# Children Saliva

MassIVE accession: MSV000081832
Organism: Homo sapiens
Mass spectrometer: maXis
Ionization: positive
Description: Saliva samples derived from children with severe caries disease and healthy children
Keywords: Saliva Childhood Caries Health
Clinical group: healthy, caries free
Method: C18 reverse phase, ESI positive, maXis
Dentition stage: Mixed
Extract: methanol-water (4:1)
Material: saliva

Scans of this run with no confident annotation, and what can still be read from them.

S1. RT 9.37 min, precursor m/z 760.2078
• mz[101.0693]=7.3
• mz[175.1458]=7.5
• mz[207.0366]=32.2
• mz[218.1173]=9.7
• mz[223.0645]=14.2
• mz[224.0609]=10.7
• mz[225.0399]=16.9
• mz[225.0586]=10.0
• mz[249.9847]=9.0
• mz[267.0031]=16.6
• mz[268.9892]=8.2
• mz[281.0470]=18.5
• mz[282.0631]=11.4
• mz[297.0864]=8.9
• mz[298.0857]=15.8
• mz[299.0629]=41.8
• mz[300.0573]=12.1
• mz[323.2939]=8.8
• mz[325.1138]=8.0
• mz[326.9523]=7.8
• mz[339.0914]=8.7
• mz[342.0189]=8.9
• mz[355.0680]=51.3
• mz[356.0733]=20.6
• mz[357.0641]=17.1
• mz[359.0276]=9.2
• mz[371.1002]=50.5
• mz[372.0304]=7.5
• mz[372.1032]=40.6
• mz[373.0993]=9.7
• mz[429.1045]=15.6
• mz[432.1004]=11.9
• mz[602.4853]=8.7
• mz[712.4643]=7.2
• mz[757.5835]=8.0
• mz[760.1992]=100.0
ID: Reads as siloxane background ion. A better scan would help confirm this. Estimated probability 0.93.

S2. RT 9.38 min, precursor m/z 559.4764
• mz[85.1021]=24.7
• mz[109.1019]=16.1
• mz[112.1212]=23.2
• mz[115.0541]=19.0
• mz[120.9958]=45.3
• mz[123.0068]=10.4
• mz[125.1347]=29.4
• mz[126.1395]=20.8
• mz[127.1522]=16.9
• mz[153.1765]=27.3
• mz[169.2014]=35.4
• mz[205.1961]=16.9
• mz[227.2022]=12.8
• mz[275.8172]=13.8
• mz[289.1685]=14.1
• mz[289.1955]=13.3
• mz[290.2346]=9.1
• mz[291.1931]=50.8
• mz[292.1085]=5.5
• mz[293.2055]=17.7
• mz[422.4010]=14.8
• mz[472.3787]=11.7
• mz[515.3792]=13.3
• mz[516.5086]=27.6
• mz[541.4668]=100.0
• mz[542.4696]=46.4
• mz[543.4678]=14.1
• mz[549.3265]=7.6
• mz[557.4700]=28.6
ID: Ion formula probably C36H63O4+. A better scan would help confirm this.

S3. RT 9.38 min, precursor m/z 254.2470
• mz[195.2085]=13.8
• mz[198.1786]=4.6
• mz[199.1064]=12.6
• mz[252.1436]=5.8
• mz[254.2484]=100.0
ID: Ion formula probably C16H32NO+. A better scan would help confirm this.

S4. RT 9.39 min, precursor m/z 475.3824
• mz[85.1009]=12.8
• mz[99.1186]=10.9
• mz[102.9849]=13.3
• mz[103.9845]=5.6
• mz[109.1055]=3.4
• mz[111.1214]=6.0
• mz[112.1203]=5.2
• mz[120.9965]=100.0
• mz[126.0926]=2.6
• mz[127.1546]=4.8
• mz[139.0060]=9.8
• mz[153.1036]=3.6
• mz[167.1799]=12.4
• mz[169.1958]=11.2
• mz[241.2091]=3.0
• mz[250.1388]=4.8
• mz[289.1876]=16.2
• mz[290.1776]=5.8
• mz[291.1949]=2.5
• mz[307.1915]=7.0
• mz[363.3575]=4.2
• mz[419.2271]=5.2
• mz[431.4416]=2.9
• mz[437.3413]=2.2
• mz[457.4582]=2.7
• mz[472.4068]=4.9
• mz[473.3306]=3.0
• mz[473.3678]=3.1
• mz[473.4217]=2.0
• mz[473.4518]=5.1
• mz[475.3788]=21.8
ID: Small ions: 169.1958 C12H25+, 167.1799 C12H23+, 85.1009 C6H13+.

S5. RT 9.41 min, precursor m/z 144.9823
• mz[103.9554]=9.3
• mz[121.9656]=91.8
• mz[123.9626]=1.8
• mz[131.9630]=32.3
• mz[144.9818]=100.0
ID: Reads as inorganic or metal-containing ion. A better scan would help confirm this. Estimated probability 0.69.

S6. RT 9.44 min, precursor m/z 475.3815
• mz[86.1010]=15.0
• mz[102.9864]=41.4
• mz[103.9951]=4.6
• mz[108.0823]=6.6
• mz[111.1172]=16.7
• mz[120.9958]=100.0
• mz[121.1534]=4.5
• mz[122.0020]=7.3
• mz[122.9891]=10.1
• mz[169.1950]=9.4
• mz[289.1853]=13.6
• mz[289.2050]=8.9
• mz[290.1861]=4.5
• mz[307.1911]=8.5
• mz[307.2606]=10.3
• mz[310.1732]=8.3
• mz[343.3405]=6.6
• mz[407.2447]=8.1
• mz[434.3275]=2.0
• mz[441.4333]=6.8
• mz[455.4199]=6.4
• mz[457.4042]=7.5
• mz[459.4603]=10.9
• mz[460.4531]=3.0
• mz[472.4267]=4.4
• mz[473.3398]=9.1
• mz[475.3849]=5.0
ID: Small ions: 169.1950 C12H25+, 111.1172 C8H15+.

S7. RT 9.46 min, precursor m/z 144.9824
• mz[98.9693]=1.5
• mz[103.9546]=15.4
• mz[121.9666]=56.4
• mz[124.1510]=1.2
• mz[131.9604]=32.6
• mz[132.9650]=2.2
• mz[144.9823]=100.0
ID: Reads as inorganic or metal-containing ion. Estimated probability 0.80.

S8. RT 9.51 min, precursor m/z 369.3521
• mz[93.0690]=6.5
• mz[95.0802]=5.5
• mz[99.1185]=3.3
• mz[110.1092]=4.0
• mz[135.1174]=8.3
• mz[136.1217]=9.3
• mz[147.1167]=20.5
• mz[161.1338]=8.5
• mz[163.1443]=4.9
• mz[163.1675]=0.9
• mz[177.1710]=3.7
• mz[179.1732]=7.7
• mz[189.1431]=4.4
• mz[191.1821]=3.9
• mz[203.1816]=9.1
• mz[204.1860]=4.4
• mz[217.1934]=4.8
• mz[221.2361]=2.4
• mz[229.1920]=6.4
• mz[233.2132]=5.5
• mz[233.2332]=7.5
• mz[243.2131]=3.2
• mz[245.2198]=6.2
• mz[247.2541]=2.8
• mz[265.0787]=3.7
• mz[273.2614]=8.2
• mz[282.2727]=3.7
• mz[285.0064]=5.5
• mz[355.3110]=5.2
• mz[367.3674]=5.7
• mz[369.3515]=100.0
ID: Ion formula probably C27H45+.
